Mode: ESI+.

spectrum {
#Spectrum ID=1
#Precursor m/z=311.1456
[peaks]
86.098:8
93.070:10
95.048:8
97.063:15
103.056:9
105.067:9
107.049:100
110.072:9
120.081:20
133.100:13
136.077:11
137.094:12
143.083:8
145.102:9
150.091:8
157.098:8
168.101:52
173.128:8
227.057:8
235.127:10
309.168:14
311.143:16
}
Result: Small ions: 145.102 C11H13+, 93.070 C7H9+. RT = 3.7 min

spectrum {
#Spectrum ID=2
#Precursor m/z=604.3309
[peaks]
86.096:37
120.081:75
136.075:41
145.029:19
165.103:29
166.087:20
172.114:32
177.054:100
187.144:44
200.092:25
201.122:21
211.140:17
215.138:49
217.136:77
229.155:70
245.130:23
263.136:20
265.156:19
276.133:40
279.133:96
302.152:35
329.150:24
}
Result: Best ion formula, uncertain: C30H46N5O8+. RT = 3.7 min.
Assigned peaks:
m/z 86.096 C5H12N+
m/z 120.081 C8H10N+
m/z 136.075 C8H10NO+
m/z 145.029 C9H5O2+
m/z 165.103 C9H13N2O+
m/z 166.087 C9H12NO2+
m/z 177.054 C10H9O3+
m/z 187.144 C9H19N2O2+
m/z 200.092 C9H14NO4+
m/z 201.122 C9H17N2O3+
m/z 211.140 C6H19N4O4+
m/z 229.155 C11H21N2O3+
m/z 263.136 C9H19N4O5+
m/z 265.156 C14H21N2O3+
m/z 276.133 C14H18N3O3+
m/z 279.133 C14H19N2O4+
m/z 329.150 C18H21N2O4+

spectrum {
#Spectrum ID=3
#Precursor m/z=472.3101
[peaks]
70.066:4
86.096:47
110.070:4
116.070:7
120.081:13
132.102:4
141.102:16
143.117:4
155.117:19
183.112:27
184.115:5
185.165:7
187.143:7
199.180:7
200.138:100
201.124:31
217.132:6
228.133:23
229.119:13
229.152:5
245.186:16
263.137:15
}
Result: C22H42N5O6+; most likely C22H41N5O6 as [M+H]+. No structure assigned. RT = 3.7 min.
Assigned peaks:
m/z 86.096 C5H12N+
m/z 116.070 C5H10NO2+
m/z 120.081 C8H10N+
m/z 132.102 C6H14NO2+
m/z 141.102 C7H13N2O+
m/z 143.117 C7H15N2O+
m/z 185.165 C10H21N2O+
m/z 187.143 C9H19N2O2+
m/z 199.180 C11H23N2O+
m/z 200.138 C9H18N3O2+
m/z 201.124 C9H17N2O3+
m/z 228.133 C10H18N3O3+
m/z 229.119 C10H17N2O4+
m/z 245.186 C12H25N2O3+

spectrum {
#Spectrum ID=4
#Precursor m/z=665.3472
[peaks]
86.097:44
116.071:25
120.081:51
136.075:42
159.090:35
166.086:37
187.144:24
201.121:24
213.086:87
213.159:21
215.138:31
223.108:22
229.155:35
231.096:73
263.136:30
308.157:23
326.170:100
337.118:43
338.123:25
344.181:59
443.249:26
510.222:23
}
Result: Small ions: 120.081 C8H10N+, 116.071 C5H10NO2+, 86.097 C5H12N+. RT = 3.7 min

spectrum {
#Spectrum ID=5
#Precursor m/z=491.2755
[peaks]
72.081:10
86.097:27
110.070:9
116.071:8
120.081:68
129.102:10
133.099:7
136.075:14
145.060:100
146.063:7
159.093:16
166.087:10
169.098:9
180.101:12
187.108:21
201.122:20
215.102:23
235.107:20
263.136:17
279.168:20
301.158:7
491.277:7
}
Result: Small ions: 120.081 C8H10N+, 116.071 C5H10NO2+, 86.097 C5H12N+, 72.081 C4H10N+. RT = 3.8 min

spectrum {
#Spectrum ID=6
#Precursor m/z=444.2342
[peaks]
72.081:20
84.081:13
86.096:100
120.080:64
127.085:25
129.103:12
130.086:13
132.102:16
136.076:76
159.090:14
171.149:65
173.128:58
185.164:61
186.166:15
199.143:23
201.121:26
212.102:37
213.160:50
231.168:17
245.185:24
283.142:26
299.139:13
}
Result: Small ions: 132.102 C6H14NO2+, 120.080 C8H10N+, 86.096 C5H12N+, 84.081 C5H10N+, 72.081 C4H10N+. RT = 3.8 min

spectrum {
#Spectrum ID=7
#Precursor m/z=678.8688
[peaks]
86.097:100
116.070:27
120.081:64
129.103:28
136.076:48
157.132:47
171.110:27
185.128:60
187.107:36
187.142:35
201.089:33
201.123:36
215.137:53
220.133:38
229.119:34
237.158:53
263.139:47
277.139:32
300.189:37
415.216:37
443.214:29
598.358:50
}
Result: Small ions: 136.076 C8H10NO+, 129.103 C6H13N2O+, 120.081 C8H10N+, 116.070 C5H10NO2+, 86.097 C5H12N+. RT = 3.8 min

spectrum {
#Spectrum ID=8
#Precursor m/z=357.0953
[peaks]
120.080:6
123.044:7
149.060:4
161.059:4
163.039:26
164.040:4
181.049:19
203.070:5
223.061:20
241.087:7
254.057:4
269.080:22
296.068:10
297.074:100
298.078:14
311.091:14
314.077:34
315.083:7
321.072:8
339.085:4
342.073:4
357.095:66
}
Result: Ion formula C19H17O7+; adduct and structure open. RT = 3.8 min.
Assigned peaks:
m/z 123.044 C7H7O2+
m/z 149.060 C9H9O2+
m/z 163.039 C9H7O3+
m/z 181.049 C9H9O4+
m/z 203.070 C12H11O3+
m/z 223.061 C11H11O5+
m/z 241.087 C15H13O3+
m/z 269.080 C16H13O4+
m/z 311.091 C18H15O5+
m/z 314.077 C17H14O6+•
m/z 357.095 C19H17O7+ (precursor)

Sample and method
Source: Mus musculus
Mass spectrometer: maXis
Preparation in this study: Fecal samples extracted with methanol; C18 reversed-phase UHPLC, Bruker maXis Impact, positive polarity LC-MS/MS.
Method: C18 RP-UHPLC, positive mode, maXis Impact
Material: feces
Extract: methanol
Dataset: SEED Mouse Fecal
Keywords: mouse, fecal, SEED
MassIVE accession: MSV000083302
